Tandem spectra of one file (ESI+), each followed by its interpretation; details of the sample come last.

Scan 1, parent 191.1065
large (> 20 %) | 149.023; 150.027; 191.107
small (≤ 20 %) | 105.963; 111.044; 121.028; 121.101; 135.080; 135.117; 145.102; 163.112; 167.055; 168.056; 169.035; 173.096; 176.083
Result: Composition C12H15O2+; not identified further. A better scan would help confirm this. Much of the strong signal is not assigned to this ion. It comes off at 408 s.

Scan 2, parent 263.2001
large (> 20 %) | 81.070 [C6H9+ (C11H18O2 lost)]; 107.086 [C8H11+ (C9H16O2 lost)]; 121.101 [C9H13+ (C8H14O2 lost)]; 149.133 [C11H17+ (C6H10O2 lost)]; 223.064; 225.043; 263.200 [C17H27O2+ precursor]
small (≤ 20 %) | 58.987; 63.080; 67.055 [C5H7+ (C12H20O2 lost)]; 93.070 [C7H9+ (C10H18O2 lost)]; 95.085 [C7H11+ (C10H16O2 lost)]; 109.101 [C8H13+ (C9H14O2 lost)]; 119.086 [C9H11+ (C8H16O2 lost)]; 121.093; 135.117 [C10H15+ (C7H12O2 lost)]; 147.117 [C11H15+ (C6H12O2 lost)]; 227.021
Result: Composition C17H27O2+; not identified further. It comes off at 405 s.

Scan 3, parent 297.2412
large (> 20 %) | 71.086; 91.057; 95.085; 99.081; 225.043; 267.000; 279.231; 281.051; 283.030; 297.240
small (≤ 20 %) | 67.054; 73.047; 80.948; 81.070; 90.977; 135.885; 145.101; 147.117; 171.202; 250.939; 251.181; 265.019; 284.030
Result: Best ion formula, uncertain: C18H33O3+. Much of the strong signal is not assigned to this ion. It comes off at 406 s.

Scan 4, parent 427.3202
large (> 20 %) | 69.070 [C5H9+]; 81.070 [C6H9+]; 273.185 [C18H25O2+ (C10H18O lost)]; 324.325; 427.323 [C28H43O3+ precursor]
small (≤ 20 %) | 71.086 [C5H11+]; 95.086 [C7H11+]; 107.085 [C8H11+]; 109.101 [C8H13+]; 121.102 [C9H13+]; 149.097 [C10H13O+]; 152.134; 153.128 [C10H17O+]; 247.980; 284.281; 315.194
Result: Best ion formula, uncertain: C28H43O3+. A better scan would help confirm this. It comes off at 410 s.
Candidates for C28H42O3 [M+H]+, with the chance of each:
  13'-Hydroxy-gamma-tocotrienol, CC(=CCCC(C)=CCCC(C)=CCCC1(C)CCc2cc(O)c(C)c(C)c2O1)CO, p=12%
  other, p=88%

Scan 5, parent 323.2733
large (> 20 %) | 323.273 [C24H35+ precursor]
small (≤ 20 %) | 67.055 [C5H7+]; 81.070 [C6H9+]; 83.086 [C6H11+]; 91.054 [C7H7+]; 95.086 [C7H11+]; 105.070 [C8H9+]; 107.086 [C8H11+]; 109.101 [C8H13+]; 119.086 [C9H11+]; 121.101 [C9H13+]; 123.117 [C9H15+]; 133.101 [C10H13+ (C14H22 lost)]; 135.117 [C10H15+ (C14H20 lost)]; 145.101 [C11H13+ (C13H22 lost)]; 147.117 [C11H15+ (C13H20 lost)]; 159.117 [C12H15+ (C12H20 lost)]; 161.132 [C12H17+ (C12H18 lost)]; 173.132 [C13H17+ (C11H18 lost)]; 175.148 [C13H19+ (C11H16 lost)]; 185.133 [C14H17+ (C10H18 lost)]; 187.148 [C14H19+ (C10H16 lost)]; 189.164 [C14H21+ (C10H14 lost)]; 199.148 [C15H19+ (C9H16 lost)]; 200.159; 203.180 [C15H23+ (C9H12 lost)]; 213.164 [C16H21+ (C8H14 lost)]; 227.179 [C17H23+ (C7H12 lost)]; 241.195 [C18H25+ (C6H10 lost)]; 267.210; 300.062
Result: Best ion formula, uncertain: C24H35+. It comes off at 404 s.

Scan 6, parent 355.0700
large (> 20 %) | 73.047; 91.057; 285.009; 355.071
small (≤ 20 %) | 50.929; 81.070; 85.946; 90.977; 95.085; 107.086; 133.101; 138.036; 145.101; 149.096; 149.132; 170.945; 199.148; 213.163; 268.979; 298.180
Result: Reads as siloxane background ion. It comes off at 407 s.

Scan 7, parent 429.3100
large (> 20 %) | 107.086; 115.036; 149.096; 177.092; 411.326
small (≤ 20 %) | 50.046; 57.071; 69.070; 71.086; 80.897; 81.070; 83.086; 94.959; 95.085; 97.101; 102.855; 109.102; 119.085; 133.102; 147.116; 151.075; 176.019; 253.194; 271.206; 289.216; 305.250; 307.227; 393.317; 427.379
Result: Low-mass fragments fit 149.096 C10H13O+, 147.116 C11H15+, 133.102 C10H13+, 119.085 C9H11+, 109.102 C8H13+, 107.086 C8H11+, 97.101 C7H13+, 95.085 C7H11+, 83.086 C6H11+, 81.070 C6H9+, 71.086 C5H11+, 69.070 C5H9+, 57.071 C4H9+. It comes off at 409 s.

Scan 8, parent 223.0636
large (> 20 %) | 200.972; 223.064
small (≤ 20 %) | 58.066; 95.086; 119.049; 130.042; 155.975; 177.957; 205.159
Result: Reads as inorganic or metal-containing ion. A better scan would help confirm this. It comes off at 407 s.

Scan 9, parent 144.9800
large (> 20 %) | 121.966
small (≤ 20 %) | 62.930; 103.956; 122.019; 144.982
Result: Reads as inorganic or metal-containing ion. A better scan would help confirm this. It comes off at 414 s.

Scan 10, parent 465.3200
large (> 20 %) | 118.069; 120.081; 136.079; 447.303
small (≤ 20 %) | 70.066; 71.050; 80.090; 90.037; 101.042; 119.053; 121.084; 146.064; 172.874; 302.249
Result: Low-mass fragments fit 120.081 C8H10N+, 71.050 C4H7O+, 70.066 C4H8N+. Possible markers: 120.081 (phenylalanine immonium). It comes off at 413 s.

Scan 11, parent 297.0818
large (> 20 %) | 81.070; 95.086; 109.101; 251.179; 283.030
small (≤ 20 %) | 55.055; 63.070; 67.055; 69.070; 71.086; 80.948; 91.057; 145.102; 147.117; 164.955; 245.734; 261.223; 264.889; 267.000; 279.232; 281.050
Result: Reads as metal adduct ion. A better scan would help confirm this. It comes off at 408 s.

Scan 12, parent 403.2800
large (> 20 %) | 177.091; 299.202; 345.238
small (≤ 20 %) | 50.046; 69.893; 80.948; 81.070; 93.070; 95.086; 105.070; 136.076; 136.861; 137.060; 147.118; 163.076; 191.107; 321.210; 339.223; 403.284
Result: Low-mass fragments fit 147.118 C11H15+, 137.060 C8H9O2+, 136.076 C8H10NO+, 105.070 C8H9+, 95.086 C7H11+, 81.070 C6H9+. Ranked ion formulas (unconfirmed): C20H39N2O6+ (65% of fragment height). It comes off at 418 s.

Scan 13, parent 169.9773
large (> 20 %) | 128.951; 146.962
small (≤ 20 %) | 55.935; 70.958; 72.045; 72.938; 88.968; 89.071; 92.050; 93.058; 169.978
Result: Reads as inorganic or metal-containing ion. It comes off at 414 s.

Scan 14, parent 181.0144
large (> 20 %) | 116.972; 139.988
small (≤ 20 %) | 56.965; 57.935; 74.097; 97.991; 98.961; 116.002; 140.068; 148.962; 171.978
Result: Reads as inorganic or metal-containing ion. It comes off at 416 s.

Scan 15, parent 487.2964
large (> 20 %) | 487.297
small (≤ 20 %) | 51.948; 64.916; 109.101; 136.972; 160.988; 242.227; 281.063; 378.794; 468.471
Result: Best ion formula, uncertain: C26H44N2NaO3S+. This ion alone may not settle the call. It comes off at 411 s.

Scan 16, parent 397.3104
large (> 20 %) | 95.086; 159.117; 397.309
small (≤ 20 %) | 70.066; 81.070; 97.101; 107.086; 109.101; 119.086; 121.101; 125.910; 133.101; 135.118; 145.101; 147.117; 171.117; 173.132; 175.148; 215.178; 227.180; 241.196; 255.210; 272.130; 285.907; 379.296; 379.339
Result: Low-mass fragments fit 173.132 C13H17+, 171.117 C13H15+, 159.117 C12H15+, 147.117 C11H15+, 145.101 C11H13+, 133.101 C10H13+, 121.101 C9H13+, 119.086 C9H11+, 109.101 C8H13+, 107.086 C8H11+, 97.101 C7H13+, 95.086 C7H11+, 81.070 C6H9+, 70.066 C4H8N+. Possible markers: 70.066 (proline immonium). It comes off at 412 s.

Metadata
Sample origin: Rattus norvegicus
MS platform: Q Exactive
Preparation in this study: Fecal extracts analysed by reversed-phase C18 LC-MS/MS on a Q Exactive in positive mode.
Treatment: prebiotic diet
Material: feces
Setting: normal light-dark cycle
Data set: ONR Primary - Rat - fecal
Repository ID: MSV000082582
